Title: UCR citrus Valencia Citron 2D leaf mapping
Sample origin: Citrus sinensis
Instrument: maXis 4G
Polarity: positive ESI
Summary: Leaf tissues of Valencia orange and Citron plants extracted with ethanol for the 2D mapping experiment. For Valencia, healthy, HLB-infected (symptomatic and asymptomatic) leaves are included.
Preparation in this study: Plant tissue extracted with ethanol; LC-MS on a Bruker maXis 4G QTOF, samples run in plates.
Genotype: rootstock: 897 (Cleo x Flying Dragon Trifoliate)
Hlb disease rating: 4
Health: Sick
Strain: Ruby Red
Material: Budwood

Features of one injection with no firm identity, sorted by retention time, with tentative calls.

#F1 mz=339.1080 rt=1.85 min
mz: 119.049, int: 9 C8H7O+ | mz: 147.045, int: 100 C9H7O2+ | mz: 148.044, int: 5 | mz: 165.051, int: 4 | mz: 178.050, int: 12 | mz: 257.045, int: 4 C14H9O5+ | mz: 275.046, int: 3 | mz: 317.059, int: 7 | mz: 326.060, int: 4 | mz: 337.106, int: 40 | mz: 339.109, int: 5
Interpretation: Tentatively 4-P-Coumaroylquinic acid, O=C(C=Cc1ccc(O)cc1)OC1C(O)CC(O)(C(=O)O)CC1O or a related isomer (C16H18O8, [M+H]+).
Possible structures for C16H18O8 [M+H]+ (probability): O=C(C=Cc1ccc(O)cc1)OC1CC(O)(C(=O)O)CC(O)C1O, p=30%; 4-P-Coumaroylquinic acid, O=C(C=Cc1ccc(O)cc1)OC1C(O)CC(O)(C(=O)O)CC1O, p=15%; O=C(C=Cc1ccc(O)cc1)OC(=O)C1(O)CC(O)C(O)C(O)C1, p=5%; O=C(C=Cc1ccc(O)cc1)OC1(C(=O)O)CC(O)C(O)C(O)C1, p=5%; something else, p=45%

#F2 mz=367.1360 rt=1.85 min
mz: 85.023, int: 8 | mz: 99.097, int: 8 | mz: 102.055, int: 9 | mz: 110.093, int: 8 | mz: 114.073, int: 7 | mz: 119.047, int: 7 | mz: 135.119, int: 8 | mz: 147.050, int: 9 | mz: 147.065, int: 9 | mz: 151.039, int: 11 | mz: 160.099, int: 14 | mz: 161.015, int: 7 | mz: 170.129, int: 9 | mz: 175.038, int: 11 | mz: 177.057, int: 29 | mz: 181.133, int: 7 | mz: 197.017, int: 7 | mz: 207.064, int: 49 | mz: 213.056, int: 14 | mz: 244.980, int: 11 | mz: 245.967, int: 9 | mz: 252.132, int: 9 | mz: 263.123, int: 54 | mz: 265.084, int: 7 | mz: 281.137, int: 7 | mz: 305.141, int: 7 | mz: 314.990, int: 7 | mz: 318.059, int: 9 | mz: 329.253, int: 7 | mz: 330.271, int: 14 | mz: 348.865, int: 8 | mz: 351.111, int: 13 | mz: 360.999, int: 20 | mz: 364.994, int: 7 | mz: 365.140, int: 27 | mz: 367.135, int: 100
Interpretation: Ion formula probably C16H24NaO8+.

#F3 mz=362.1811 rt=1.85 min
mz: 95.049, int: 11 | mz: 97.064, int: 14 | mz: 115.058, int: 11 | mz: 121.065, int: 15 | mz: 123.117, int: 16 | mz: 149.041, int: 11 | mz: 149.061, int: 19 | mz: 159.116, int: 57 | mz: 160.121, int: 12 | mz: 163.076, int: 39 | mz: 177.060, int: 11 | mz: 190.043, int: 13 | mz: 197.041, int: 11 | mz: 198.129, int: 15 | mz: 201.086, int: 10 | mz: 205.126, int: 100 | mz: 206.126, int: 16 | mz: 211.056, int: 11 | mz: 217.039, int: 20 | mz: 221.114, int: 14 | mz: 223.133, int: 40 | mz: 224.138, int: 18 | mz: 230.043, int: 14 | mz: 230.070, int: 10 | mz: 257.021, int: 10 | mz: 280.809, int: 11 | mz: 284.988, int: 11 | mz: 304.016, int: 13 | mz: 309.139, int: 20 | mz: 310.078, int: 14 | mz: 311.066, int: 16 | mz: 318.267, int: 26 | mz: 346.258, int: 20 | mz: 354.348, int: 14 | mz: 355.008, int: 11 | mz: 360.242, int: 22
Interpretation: Composition C16H28NO8+; not identified further. This scan alone may not settle the call.

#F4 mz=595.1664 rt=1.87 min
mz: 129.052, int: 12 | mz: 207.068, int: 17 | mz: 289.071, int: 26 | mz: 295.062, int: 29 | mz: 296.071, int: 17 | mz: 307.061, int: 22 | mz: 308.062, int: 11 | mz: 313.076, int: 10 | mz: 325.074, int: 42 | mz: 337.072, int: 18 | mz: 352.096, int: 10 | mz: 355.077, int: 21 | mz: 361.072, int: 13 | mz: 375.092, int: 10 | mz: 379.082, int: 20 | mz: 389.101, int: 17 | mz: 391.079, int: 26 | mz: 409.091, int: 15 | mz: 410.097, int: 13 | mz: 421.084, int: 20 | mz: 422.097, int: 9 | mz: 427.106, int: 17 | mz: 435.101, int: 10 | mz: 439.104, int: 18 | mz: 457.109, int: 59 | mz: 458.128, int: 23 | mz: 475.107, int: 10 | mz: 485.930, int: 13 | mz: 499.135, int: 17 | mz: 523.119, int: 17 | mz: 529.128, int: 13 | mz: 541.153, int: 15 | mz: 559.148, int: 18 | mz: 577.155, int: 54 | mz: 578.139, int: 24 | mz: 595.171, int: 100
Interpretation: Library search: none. Tentative formulas, best first: C29H31N4O6S2+ (score 0.16, explains 96%). Precursor loses NH3 to 578.139, H2O to 577.155.

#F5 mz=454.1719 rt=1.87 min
mz: 85.029, int: 5 C4H5O2+ | mz: 117.034, int: 4 | mz: 135.116, int: 4 C10H15+ | mz: 145.027, int: 17 C9H5O2+ | mz: 149.062, int: 8 | mz: 153.123, int: 4 | mz: 176.913, int: 3 | mz: 177.023, int: 3 | mz: 177.053, int: 100 C10H9O3+ | mz: 178.056, int: 17 | mz: 193.055, int: 4 | mz: 218.991, int: 3 | mz: 229.078, int: 3 | mz: 273.130, int: 4 | mz: 292.140, int: 4 | mz: 339.115, int: 6 | mz: 451.219, int: 6 | mz: 452.231, int: 3 | mz: 454.174, int: 10 C21H28NO10+ (precursor)
Interpretation: Composition C21H28NO10+; not identified further. This scan alone may not settle the call.

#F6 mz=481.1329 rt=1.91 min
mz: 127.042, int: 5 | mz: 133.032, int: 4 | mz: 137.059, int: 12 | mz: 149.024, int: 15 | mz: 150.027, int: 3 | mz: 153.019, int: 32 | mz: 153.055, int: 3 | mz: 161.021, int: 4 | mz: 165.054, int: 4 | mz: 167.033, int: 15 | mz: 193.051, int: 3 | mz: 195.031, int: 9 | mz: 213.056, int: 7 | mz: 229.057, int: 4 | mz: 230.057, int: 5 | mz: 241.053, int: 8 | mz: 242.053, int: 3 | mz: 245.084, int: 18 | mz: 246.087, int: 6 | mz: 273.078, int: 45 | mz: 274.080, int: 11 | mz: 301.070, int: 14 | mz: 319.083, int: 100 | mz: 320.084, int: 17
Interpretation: Ion formula probably C22H25O12+. This scan alone may not settle the call.

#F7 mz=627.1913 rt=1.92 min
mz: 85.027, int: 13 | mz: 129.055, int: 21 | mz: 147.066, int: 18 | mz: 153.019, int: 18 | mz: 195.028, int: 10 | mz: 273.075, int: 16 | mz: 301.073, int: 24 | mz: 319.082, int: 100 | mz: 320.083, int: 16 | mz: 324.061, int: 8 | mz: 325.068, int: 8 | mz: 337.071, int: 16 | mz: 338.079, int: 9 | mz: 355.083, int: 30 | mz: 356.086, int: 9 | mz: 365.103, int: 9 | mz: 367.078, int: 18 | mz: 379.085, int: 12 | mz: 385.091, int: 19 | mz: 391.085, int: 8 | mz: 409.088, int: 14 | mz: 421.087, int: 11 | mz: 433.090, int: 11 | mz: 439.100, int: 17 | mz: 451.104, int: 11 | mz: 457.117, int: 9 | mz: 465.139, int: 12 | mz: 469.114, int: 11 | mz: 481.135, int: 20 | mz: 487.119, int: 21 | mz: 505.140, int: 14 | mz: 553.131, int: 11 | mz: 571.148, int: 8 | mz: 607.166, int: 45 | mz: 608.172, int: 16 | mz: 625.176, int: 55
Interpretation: C28H35O16+; most likely C28H34O16 as [M+H]+. No structure assigned.

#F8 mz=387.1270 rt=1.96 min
mz: 119.047, int: 6 | mz: 120.044, int: 9 | mz: 123.119, int: 3 | mz: 129.055, int: 3 | mz: 130.021, int: 3 | mz: 139.056, int: 5 | mz: 145.029, int: 5 C9H5O2+ | mz: 147.044, int: 11 C9H7O2+ | mz: 148.039, int: 3 | mz: 173.037, int: 3 | mz: 175.039, int: 42 C10H7O3+ | mz: 176.993, int: 4 | mz: 177.055, int: 7 C10H9O3+ | mz: 191.037, int: 7 | mz: 201.055, int: 5 C12H9O3+ | mz: 207.065, int: 100 C11H11O4+ | mz: 208.077, int: 6 | mz: 234.991, int: 4 | mz: 319.207, int: 3 | mz: 351.103, int: 4 | mz: 369.118, int: 6 C17H21O9+ | mz: 370.116, int: 4 | mz: 385.231, int: 5
Interpretation: [M+H]+ of C17H22O10; probably Sinapoylhexoside, COc1cc(C=CC(=O)OC2OC(CO)C(O)C(O)C2O)cc(OC)c1O or a near isomer. Class: Cinnamic acids and derivatives.
Possible structures for C17H22O10 [M+H]+ (probability): COc1cc(C=CC(=O)OCC2OC(O)C(O)C(O)C2O)cc(OC)c1O, p=11%; Sinapoylhexoside, COc1cc(C=CC(=O)OC2OC(CO)C(O)C(O)C2O)cc(OC)c1O, p=10%; something else, p=79%

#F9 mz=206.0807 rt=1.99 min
mz: 103.056, int: 5 | mz: 118.067, int: 6 | mz: 120.081, int: 100 C8H10N+ | mz: 144.082, int: 3 | mz: 146.059, int: 17 C9H8NO+ | mz: 147.066, int: 4 | mz: 175.037, int: 5 | mz: 184.044, int: 10 | mz: 188.069, int: 32 | mz: 206.080, int: 80 C11H12NO3+ (precursor)
Interpretation: [M+H]+ of C11H11NO3; best candidate, uncertain: 3-(2,3-dihydroindol-1-yl)-3-oxopropanoic acid, O=C(O)CC(=O)N1CCc2ccccc21. This scan alone may not settle the call.
Possible structures for C11H11NO3 [M+H]+ (probability): 3-(2,3-dihydroindol-1-yl)-3-oxopropanoic acid, O=C(O)CC(=O)N1CCc2ccccc21, p=55%; something else, p=45%

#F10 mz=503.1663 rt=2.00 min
mz: 118.064, int: 4 | mz: 120.081, int: 34 C8H10N+ | mz: 146.061, int: 7 C9H8NO+ | mz: 188.069, int: 21 | mz: 192.063, int: 4 | mz: 193.046, int: 4 | mz: 206.079, int: 80 | mz: 207.084, int: 11 | mz: 234.073, int: 4 | mz: 252.086, int: 100 C12H14NO5+ | mz: 253.088, int: 12
Interpretation: C24H27N2O10+; most likely C12H13NO5 as [2M+H]+. No structure assigned. Another ion of the same compound would help confirm this.

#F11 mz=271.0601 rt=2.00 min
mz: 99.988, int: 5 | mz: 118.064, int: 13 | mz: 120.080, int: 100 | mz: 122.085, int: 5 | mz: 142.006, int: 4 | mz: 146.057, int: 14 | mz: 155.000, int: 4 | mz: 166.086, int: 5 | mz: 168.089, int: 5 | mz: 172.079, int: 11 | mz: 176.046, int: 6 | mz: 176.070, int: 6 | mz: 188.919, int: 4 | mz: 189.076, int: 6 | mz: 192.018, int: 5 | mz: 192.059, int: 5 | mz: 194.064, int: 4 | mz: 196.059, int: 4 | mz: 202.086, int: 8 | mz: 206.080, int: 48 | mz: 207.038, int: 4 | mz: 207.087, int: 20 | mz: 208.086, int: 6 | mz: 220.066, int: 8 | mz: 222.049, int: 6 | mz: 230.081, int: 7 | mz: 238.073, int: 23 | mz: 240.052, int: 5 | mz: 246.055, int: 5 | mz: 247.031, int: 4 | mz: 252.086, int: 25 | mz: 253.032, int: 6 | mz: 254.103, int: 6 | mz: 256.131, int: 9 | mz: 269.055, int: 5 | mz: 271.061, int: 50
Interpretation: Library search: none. No confident formula. Small ions: 166.086 C9H12NO2+, 120.080 C8H10N+. Possible markers: 120.080 (phenylalanine immonium).

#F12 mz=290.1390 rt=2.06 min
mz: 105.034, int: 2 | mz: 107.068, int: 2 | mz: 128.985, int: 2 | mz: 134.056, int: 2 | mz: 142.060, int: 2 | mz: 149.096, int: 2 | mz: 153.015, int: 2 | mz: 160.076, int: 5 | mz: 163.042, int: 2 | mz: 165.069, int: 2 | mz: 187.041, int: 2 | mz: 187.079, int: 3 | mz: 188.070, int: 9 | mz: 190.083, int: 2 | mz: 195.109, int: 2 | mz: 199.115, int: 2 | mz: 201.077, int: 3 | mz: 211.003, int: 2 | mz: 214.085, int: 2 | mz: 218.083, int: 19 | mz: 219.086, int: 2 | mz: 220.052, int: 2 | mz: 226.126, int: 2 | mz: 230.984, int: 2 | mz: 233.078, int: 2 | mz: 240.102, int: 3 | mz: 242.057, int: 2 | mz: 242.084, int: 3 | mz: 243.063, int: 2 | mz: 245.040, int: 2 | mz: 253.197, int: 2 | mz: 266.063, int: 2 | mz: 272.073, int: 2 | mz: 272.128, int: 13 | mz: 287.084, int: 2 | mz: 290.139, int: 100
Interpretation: C16H20NO4+; most likely C16H19NO4 as [M+H]+. No structure assigned.

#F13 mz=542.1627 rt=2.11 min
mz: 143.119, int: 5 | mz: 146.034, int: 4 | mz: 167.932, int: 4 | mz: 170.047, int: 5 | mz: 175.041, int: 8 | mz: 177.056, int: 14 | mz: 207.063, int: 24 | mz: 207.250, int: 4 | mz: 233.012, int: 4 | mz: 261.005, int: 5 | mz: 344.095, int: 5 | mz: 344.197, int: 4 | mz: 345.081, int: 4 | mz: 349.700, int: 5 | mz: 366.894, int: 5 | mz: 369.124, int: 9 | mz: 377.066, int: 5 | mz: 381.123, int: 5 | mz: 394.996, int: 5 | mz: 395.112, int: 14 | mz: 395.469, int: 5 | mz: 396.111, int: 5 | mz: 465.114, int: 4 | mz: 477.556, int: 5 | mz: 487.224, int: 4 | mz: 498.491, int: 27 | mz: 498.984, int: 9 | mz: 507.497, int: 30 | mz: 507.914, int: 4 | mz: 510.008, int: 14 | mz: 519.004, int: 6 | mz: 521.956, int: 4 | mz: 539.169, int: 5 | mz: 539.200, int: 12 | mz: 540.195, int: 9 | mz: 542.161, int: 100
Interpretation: Composition C25H29NNaO11+; not identified further. Another ion of the same compound would help confirm this.

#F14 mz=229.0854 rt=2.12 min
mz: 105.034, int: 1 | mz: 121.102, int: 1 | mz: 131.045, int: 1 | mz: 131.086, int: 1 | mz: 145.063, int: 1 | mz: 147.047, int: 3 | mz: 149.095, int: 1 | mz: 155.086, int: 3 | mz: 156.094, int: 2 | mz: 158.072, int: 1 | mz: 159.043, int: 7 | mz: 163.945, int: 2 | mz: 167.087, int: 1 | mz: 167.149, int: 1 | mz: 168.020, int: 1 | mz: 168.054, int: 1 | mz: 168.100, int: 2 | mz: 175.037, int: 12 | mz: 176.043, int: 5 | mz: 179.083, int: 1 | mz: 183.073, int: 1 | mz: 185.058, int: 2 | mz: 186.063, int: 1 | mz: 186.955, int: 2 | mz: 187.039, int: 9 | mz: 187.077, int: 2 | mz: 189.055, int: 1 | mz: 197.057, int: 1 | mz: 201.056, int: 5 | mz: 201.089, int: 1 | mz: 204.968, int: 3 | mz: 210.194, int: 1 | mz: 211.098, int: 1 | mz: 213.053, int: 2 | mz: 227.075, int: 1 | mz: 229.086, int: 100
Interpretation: Composition C14H13O3+; not identified further.

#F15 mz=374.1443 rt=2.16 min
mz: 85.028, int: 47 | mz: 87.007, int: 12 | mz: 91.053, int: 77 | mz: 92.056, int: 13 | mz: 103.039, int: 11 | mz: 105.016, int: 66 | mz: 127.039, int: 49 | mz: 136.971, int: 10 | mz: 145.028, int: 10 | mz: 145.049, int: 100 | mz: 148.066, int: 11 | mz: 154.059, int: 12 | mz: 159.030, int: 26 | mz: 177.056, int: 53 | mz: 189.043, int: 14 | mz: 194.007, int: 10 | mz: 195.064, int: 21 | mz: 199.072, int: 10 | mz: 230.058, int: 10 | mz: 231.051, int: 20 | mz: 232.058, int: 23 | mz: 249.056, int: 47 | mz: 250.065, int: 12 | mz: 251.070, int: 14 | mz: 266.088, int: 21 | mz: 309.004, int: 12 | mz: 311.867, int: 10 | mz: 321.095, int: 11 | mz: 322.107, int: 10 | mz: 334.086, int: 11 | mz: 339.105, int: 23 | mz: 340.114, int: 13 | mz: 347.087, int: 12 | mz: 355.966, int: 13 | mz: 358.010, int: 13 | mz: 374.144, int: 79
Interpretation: Ion formula probably C16H24NO9+.

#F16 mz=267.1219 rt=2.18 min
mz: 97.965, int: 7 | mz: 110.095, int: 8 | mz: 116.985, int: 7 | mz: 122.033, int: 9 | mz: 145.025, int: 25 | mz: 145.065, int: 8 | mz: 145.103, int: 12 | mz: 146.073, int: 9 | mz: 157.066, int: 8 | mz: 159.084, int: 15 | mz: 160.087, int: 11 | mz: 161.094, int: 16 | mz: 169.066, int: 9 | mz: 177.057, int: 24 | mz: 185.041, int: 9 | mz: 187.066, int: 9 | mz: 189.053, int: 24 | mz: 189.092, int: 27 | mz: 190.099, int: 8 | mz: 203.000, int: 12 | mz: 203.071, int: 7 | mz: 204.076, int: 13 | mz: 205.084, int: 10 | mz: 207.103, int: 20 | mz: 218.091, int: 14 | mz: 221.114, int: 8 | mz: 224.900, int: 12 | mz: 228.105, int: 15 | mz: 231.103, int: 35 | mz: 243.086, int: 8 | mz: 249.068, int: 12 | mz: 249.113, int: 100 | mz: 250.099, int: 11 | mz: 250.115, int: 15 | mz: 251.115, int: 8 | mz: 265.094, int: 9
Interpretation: Composition C14H19O5+; not identified further. This scan alone may not settle the call.
